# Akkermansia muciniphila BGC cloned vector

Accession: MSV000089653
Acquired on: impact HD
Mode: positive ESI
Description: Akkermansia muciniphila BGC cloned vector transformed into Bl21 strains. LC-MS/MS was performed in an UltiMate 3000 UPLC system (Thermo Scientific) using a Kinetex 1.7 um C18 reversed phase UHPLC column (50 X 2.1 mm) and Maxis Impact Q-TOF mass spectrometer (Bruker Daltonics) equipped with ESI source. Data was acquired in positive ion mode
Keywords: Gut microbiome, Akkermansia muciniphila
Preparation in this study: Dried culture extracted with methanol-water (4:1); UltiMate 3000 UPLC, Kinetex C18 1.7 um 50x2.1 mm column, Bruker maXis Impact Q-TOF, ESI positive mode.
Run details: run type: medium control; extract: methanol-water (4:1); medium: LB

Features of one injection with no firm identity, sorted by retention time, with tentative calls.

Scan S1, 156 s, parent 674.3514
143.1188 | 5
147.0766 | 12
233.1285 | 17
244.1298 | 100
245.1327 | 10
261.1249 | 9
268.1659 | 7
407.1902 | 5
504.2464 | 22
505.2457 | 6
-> [M+H]+ of C32H47N7O9; a weak lead is CC(N)C(=O)NC(C(=O)N1CCCC1C(=O)NC(Cc1ccc(O)cc1)C(=O)N1CCCC1C(=O)NC(CCC(N)=O)C(=O)O)C(C)C or something close to it. Estimated probability 0.51.
Fragment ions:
505.2457 C27H37O9+
504.2464 C24H34N5O7+
407.1902 C14H27N6O8+
268.1659 C13H22N3O3+
261.1249 C14H17N2O3+
244.1298 C10H18N3O4+
233.1285 C13H17N2O2+
147.0766 C5H11N2O3+
143.1188 C7H15N2O+
Possible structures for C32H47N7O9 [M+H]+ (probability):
CC(N)C(=O)NC(C(=O)N1CCCC1C(=O)NC(Cc1ccc(O)cc1)C(=O)N1CCCC1C(=O)NC(CCC(N)=O)C(=O)O)C(C)C 0.51
something else 0.49

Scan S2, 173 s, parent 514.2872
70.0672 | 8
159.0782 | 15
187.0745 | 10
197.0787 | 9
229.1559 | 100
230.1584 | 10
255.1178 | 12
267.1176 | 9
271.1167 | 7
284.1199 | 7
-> Ion C23H40N5O8+, likely [M+H]+ of C23H39N5O8; structure open. Estimated probability 0.76.
Fragment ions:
284.1199 C7H18N5O7+
255.1178 C20H15+
229.1559 C11H21N2O3+

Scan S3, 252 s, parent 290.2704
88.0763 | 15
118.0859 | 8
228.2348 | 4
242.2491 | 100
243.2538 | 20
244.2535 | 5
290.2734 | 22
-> Ion C16H36NO3+, likely [M+H]+ of C16H35NO3; structure open. Likely class: Organonitrogen compounds. Estimated probability 0.81.
Fragment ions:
290.2734 C16H36NO3+ precursor
242.2491 C15H32NO+ (loss of CH4O2)
118.0859 C5H12NO2+
88.0763 C4H10NO+
Possible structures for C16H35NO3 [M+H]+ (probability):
N,N-bis(2-hydroxyethyl)dodecan-1-amine oxide, CCCCCCCCCCCC[N+]([O-])(CCO)CCO 0.46
something else 0.54

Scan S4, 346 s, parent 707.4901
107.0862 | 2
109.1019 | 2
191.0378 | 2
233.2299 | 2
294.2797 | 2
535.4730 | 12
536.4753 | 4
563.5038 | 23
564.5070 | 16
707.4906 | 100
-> Low-mass fragments fit 109.1019 C8H13+, 107.0862 C8H11+. Candidate ion formulas, none certain: C36H73N2O7P2+, score 0.11. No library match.

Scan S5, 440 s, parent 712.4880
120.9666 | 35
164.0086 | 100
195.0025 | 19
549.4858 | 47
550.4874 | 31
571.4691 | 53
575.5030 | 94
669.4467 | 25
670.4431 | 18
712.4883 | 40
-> Ion C37H72NNaO8P+, likely [M+Na]+ of C37H72NO8P; structure open. Likely class: Glycerophospholipids. Estimated probability 0.90.
Fragment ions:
712.4883 C37H72NNaO8P+ precursor
670.4431 C34H66NNaO8P+ (loss of C3H6)
669.4467 C35H67NaO8P+ (loss of C2H5N)
575.5030 C35H68NaO4+
571.4691 C35H64NaO4+
549.4858 C33H66NaO4+
164.0086 C2H8NNaO4P+

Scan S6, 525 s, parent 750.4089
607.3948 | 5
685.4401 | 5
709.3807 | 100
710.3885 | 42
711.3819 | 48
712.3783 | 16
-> Candidate ion formulas, none certain: C39H60NO13+, score 0.10. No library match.
